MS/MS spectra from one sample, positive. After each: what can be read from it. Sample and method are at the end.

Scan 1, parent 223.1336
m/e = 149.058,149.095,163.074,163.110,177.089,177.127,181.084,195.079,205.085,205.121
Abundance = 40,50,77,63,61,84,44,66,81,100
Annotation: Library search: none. No formula scored well. Losses from the precursor: CH2O2 to 177.127. Elutes at 905 s.

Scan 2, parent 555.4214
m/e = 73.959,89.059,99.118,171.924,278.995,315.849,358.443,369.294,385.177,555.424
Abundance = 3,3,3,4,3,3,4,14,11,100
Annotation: Ion formula C30H60NaO7+; adduct and structure open. This ion alone may not settle the call. Elutes at 672 s.

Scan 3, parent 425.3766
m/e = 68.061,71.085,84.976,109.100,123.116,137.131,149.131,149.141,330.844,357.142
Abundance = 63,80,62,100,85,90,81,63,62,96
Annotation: C30H49O+; most likely C30H48O as [M+H]+. No structure assigned. Elutes at 754 s.

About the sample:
Source given for the study: environmental samples
Mass spectrometer: LTQ Orbitrap Elite
Material: sea spray aerosol on filter
Data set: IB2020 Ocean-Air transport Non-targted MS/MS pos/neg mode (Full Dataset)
